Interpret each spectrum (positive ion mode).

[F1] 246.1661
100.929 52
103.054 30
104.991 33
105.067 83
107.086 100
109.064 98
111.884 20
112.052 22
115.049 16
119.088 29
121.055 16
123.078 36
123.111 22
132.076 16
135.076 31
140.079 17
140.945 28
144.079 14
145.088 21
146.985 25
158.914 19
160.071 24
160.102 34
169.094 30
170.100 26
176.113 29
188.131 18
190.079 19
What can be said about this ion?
No confident match or formula. Retention 18.3 min.

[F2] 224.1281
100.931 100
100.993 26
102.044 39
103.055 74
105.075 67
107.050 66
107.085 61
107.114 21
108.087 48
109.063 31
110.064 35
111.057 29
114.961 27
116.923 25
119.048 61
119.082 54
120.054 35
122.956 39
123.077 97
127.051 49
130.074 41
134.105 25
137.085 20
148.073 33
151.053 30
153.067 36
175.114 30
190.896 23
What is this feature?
Best ion formula, uncertain: C12H18NO3+. Some main peaks are unassigned, so the spectrum may be mixed. Retention 18.4 min.

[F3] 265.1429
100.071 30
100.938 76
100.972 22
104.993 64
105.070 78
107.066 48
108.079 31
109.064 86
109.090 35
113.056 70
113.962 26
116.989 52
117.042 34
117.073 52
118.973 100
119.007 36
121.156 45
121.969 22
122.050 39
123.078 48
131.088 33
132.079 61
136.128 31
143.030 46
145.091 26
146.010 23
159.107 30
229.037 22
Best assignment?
Best ion formula, uncertain: C15H21O4+. Some main peaks are unassigned, so the spectrum may be mixed. Retention 18.4 min.

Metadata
Listed for the study as a whole: rat, mouse
Acquired on: 6530 QTOF/MS
Preparation in this study: Plasma samples from orally dosed animals analysed by LC-MS/MS on an Agilent 6530 QTOF.
Sample: material: plasma
Data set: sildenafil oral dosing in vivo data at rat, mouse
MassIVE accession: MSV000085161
